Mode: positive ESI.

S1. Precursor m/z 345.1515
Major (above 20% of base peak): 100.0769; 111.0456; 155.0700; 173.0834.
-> Ion formula probably C16H25O8+. May be an in-source fragment. (p = 0.75). It comes off at 174 s.
Assigned peaks: m/z 111.0456 C6H7O2+

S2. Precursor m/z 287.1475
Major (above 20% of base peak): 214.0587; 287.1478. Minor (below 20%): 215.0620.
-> Ion formula probably C13H20N4NaO2+. This ion alone may not settle the call. (p = 0.71). It comes off at 168 s.
Assigned peaks: m/z 287.1478 C13H20N4NaO2+ (precursor) | m/z 214.0587 C9H9N3NaO2+

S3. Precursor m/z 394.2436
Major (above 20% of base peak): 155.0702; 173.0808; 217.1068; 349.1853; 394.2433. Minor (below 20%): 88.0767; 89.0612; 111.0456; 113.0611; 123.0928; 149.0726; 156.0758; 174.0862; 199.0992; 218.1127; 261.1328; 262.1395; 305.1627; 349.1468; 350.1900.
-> Ion formula probably C18H36NO8+. This scan alone may not settle the call. (p = 0.77). It comes off at 184 s.
Assigned peaks: m/z 394.2433 C18H36NO8+ (precursor) | m/z 349.1853 C16H29O8+ | m/z 261.1328 C12H21O6+ | m/z 217.1068 C10H17O5+ | m/z 111.0456 C6H7O2+ | m/z 89.0612 C4H9O2+

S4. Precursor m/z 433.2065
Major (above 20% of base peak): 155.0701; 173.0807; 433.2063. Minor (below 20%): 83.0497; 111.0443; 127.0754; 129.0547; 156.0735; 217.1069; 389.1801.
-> [M+H]+ of C20H32O10; best candidate, uncertain: 1,4,7,14,17,20-hexaoxacyclohexacosane-8,13,21,26-tetrone, O=C1CCCCC(=O)OCCOCCOC(=O)CCCCC(=O)OCCOCCO1. Class: Carboxylic acids and derivatives. (p = 0.67). It comes off at 171 s.
Assigned peaks: m/z 433.2063 C20H33O10+ (precursor) | m/z 389.1801 C18H29O9+ | m/z 217.1069 C10H17O5+ | m/z 129.0547 C6H9O3+ | m/z 127.0754 C7H11O2+ | m/z 111.0443 C6H7O2+ | m/z 83.0497 C5H7O+
Ranked candidates for C20H32O10 [M+H]+: 1,4,7,14,17,20-hexaoxacyclohexacosane-8,13,21,26-tetrone, O=C1CCCCC(=O)OCCOCCOC(=O)CCCCC(=O)OCCOCCO1, p=0.67 | none of these, p=0.33

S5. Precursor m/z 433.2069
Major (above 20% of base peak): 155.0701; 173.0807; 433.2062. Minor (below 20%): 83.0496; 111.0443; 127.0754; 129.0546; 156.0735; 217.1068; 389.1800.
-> [M+H]+ of C20H32O10; best candidate, uncertain: 1,4,7,14,17,20-hexaoxacyclohexacosane-8,13,21,26-tetrone, O=C1CCCCC(=O)OCCOCCOC(=O)CCCCC(=O)OCCOCCO1. Class: Carboxylic acids and derivatives. (p = 0.67). It comes off at 182 s.
Assigned peaks: m/z 433.2062 C20H33O10+ (precursor) | m/z 389.1800 C18H29O9+ | m/z 217.1068 C10H17O5+ | m/z 129.0546 C6H9O3+ | m/z 127.0754 C7H11O2+ | m/z 111.0443 C6H7O2+ | m/z 83.0496 C5H7O+
Ranked candidates for C20H32O10 [M+H]+: 1,4,7,14,17,20-hexaoxacyclohexacosane-8,13,21,26-tetrone, O=C1CCCCC(=O)OCCOCCOC(=O)CCCCC(=O)OCCOCCO1, p=0.67 | none of these, p=0.33

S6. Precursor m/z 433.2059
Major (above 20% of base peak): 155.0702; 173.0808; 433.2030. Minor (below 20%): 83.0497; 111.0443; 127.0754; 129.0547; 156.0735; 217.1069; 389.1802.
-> [M+H]+ of C20H32O10; best candidate, uncertain: 1,4,7,14,17,20-hexaoxacyclohexacosane-8,13,21,26-tetrone, O=C1CCCCC(=O)OCCOCCOC(=O)CCCCC(=O)OCCOCCO1. Class: Carboxylic acids and derivatives. (p = 0.67). It comes off at 176 s.
Assigned peaks: m/z 389.1802 C18H29O9+ | m/z 217.1069 C10H17O5+ | m/z 129.0547 C6H9O3+ | m/z 127.0754 C7H11O2+ | m/z 111.0443 C6H7O2+ | m/z 83.0497 C5H7O+
Ranked candidates for C20H32O10 [M+H]+: 1,4,7,14,17,20-hexaoxacyclohexacosane-8,13,21,26-tetrone, O=C1CCCCC(=O)OCCOCCOC(=O)CCCCC(=O)OCCOCCO1, p=0.67 | none of these, p=0.33

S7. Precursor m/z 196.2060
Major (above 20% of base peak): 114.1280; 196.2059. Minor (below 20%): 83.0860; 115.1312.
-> Likely N,N-Dicyclohexylmethylamine, CN(C1CCCCC1)C1CCCCC1 (C13H25N, [M+H]+). Class: Organonitrogen compounds. (p = 0.88). It comes off at 169 s.
Assigned peaks: m/z 196.2059 C13H26N+ (precursor) | m/z 114.1280 C7H16N+ | m/z 83.0860 C6H11+
Ranked candidates for C13H25N [M+H]+: N,N-Dicyclohexylmethylamine, CN(C1CCCCC1)C1CCCCC1, p=0.88 | N-hept-6-enylcyclohexanamine, C=CCCCCCNC1CCCCC1, p=0.05 | none of these, p=0.07

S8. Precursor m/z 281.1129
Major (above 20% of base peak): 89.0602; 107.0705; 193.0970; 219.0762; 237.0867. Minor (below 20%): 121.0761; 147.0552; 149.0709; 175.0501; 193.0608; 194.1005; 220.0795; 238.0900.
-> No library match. Formula candidates: C13H17N2O5+, score 0.69. If right, neutral C13H16N2O5, [M+H]+. Assuming C13H17N2O5+: fragments: 237.0867 C11H13N2O4+, 219.0762 C11H11N2O3+, 193.0970 C10H13N2O2+, 193.0608 C9H9N2O3+, 175.0501 C9H7N2O2+, 149.0709 C8H9N2O+, 147.0552 C8H7N2O+, 107.0705 C4H11O3+, 89.0602 C4H9O2+. It comes off at 171 s.

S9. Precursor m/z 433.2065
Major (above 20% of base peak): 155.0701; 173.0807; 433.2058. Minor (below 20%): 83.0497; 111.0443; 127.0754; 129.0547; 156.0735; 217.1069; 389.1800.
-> Likely formula C18H34O10 ([M+Na]+, ion C18H34NaO10+). This ion alone may not settle the call. (p = 0.89). It comes off at 165 s.
Assigned peaks: m/z 433.2058 C18H34NaO10+ (precursor) | m/z 129.0547 C6H9O3+ | m/z 127.0754 C7H11O2+ | m/z 111.0443 C6H7O2+ | m/z 83.0497 C5H7O+

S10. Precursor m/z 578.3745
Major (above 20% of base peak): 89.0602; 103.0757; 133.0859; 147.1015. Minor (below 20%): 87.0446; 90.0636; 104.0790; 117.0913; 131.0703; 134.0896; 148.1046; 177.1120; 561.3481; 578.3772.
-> Likely COCCOCCOCCOCCOCCOCCOCCOCCOCCOCCOCCOCCO (C25H52O13, [M+NH4]+). Class: Organooxygen compounds. (p = 0.70). It comes off at 174 s.
Assigned peaks: m/z 578.3772 C25H56NO13+ (precursor) | m/z 561.3481 C25H53O13+ | m/z 177.1120 C8H17O4+ | m/z 147.1015 C7H15O3+ | m/z 131.0703 C6H11O3+ | m/z 117.0913 C6H13O2+ | m/z 103.0757 C5H11O2+ | m/z 89.0602 C4H9O2+ | m/z 87.0446 C4H7O2+
Ranked candidates for C25H52O13 [M+NH4]+: COCCOCCOCCOCCOCCOCCOCCOCCOCCOCCOCCOCCO, p=0.70 | none of these, p=0.30

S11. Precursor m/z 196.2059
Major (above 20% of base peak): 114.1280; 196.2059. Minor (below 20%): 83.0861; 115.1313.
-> Likely N,N-Dicyclohexylmethylamine, CN(C1CCCCC1)C1CCCCC1 (C13H25N, [M+H]+). Class: Organonitrogen compounds. (p = 0.88). It comes off at 186 s.
Assigned peaks: m/z 196.2059 C13H26N+ (precursor) | m/z 114.1280 C7H16N+ | m/z 83.0861 C6H11+
Ranked candidates for C13H25N [M+H]+: N,N-Dicyclohexylmethylamine, CN(C1CCCCC1)C1CCCCC1, p=0.88 | N-hept-6-enylcyclohexanamine, C=CCCCCCNC1CCCCC1, p=0.05 | none of these, p=0.07

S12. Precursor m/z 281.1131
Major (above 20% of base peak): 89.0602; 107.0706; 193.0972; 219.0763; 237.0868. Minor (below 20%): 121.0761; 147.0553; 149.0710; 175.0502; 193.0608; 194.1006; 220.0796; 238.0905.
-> Ion formula probably C13H17N2O5+. Class: Benzene and substituted derivatives. This scan alone may not settle the call. (p = 0.89). It comes off at 182 s.
Assigned peaks: m/z 237.0868 C11H13N2O4+ | m/z 219.0763 C11H11N2O3+ | m/z 193.0972 C10H13N2O2+ | m/z 193.0608 C9H9N2O3+ | m/z 175.0502 C9H7N2O2+ | m/z 149.0710 C8H9N2O+ | m/z 147.0553 C8H7N2O+ | m/z 121.0761 C7H9N2+ | m/z 107.0706 C4H11O3+ | m/z 89.0602 C4H9O2+
Ranked candidates: Cc1ccc(NC(=O)OCCO)cc1NC(=O)OCCO as [M+H-H2O]+, p=0.27 | C=COC(=O)Nc1cc(NC(=O)OCCO)ccc1C as [M+H]+ (in silico), p=0.03 | none of these, p=0.70

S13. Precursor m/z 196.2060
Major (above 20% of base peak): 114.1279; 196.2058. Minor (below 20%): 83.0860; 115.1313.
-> Likely N,N-Dicyclohexylmethylamine, CN(C1CCCCC1)C1CCCCC1 (C13H25N, [M+H]+). Class: Organonitrogen compounds. (p = 0.88). It comes off at 174 s.
Assigned peaks: m/z 196.2058 C13H26N+ (precursor) | m/z 114.1279 C7H16N+ | m/z 83.0860 C6H11+
Ranked candidates for C13H25N [M+H]+: N,N-Dicyclohexylmethylamine, CN(C1CCCCC1)C1CCCCC1, p=0.88 | N-hept-6-enylcyclohexanamine, C=CCCCCCNC1CCCCC1, p=0.05 | none of these, p=0.07

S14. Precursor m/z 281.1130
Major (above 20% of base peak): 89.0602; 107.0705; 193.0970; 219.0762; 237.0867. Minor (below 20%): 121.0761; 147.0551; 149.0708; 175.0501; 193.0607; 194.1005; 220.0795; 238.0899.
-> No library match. Formula candidates: C13H17N2O5+, score 0.43. Small ions: 107.0705 C4H11O3+, 89.0602 C4H9O2+. Commonly read as 89.0602 (polyethylene glycol unit), though other structures fit. It comes off at 165 s.

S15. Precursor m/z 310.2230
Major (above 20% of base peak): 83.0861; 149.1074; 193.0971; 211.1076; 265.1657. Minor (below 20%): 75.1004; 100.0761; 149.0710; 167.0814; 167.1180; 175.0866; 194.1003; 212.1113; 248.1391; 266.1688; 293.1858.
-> Composition C14H32NO6+; not identified further. Class: Organooxygen compounds. This scan alone may not settle the call. (p = 0.98). It comes off at 170 s.
Assigned peaks: m/z 265.1657 C12H25O6+ | m/z 83.0861 C6H11+

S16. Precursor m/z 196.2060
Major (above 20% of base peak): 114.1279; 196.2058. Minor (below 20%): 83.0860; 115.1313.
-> Likely N,N-Dicyclohexylmethylamine, CN(C1CCCCC1)C1CCCCC1 (C13H25N, [M+H]+). Class: Organonitrogen compounds. (p = 0.88). It comes off at 180 s.
Assigned peaks: m/z 196.2058 C13H26N+ (precursor) | m/z 114.1279 C7H16N+ | m/z 83.0860 C6H11+
Ranked candidates for C13H25N [M+H]+: N,N-Dicyclohexylmethylamine, CN(C1CCCCC1)C1CCCCC1, p=0.88 | N-hept-6-enylcyclohexanamine, C=CCCCCCNC1CCCCC1, p=0.05 | none of these, p=0.07

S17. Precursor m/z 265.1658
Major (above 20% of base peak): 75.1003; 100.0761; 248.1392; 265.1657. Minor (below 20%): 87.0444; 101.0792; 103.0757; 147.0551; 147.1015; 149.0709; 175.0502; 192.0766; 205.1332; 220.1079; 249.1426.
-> Likely formula C13H20N4O2 ([M+H]+, ion C13H21N4O2+). (p = 0.89). It comes off at 167 s.
Assigned peaks: m/z 265.1657 C13H21N4O2+ (precursor) | m/z 248.1392 C13H18N3O2+ | m/z 192.0766 C9H10N3O2+ | m/z 149.0709 C8H9N2O+ | m/z 103.0757 C5H11O2+ | m/z 100.0761 C5H10NO+ | m/z 87.0444 C4H7O2+

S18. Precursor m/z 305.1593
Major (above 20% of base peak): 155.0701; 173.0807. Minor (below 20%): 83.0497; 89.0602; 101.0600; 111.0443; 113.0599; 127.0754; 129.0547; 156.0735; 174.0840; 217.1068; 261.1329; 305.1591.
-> Likely formula C14H24O7 ([M+H]+, ion C14H25O7+). (p = 0.87). It comes off at 178 s.
Assigned peaks: m/z 305.1591 C14H25O7+ (precursor) | m/z 261.1329 C12H21O6+ | m/z 217.1068 C10H17O5+ | m/z 129.0547 C6H9O3+ | m/z 127.0754 C7H11O2+ | m/z 111.0443 C6H7O2+ | m/z 89.0602 C4H9O2+ | m/z 83.0497 C5H7O+
Ranked candidates: 1,4,7,10,13-pentaoxacyclononadecane-14,19-dione, O=C1CCCCC(=O)OCCOCCOCCOCCO1 as [M+H]+, p=0.37 | bis[2-(2-hydroxyethoxy)ethyl] hexanedioate, O=C(CCCCC(=O)OCCOCCO)OCCOCCO as [M+H-H2O]+, p=0.08 | none of these, p=0.55

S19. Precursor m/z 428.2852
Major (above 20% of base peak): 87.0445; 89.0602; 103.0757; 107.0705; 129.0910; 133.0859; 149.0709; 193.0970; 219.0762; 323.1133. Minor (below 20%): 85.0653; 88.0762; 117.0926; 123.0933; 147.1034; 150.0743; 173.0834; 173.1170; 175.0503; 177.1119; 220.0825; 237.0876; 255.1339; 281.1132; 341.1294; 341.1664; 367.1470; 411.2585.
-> Ion formula probably C19H42NO9+. (p = 0.89). It comes off at 177 s.
Assigned peaks: m/z 411.2585 C19H39O9+ | m/z 177.1119 C8H17O4+ | m/z 173.1170 C9H17O3+ | m/z 147.1034 C7H15O3+ | m/z 129.0910 C7H13O2+ | m/z 107.0705 C4H11O3+ | m/z 103.0757 C5H11O2+ | m/z 89.0602 C4H9O2+ | m/z 87.0445 C4H7O2+ | m/z 85.0653 C5H9O+

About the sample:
Sample origin: Homo sapiens
MS platform: Q Exactive
Study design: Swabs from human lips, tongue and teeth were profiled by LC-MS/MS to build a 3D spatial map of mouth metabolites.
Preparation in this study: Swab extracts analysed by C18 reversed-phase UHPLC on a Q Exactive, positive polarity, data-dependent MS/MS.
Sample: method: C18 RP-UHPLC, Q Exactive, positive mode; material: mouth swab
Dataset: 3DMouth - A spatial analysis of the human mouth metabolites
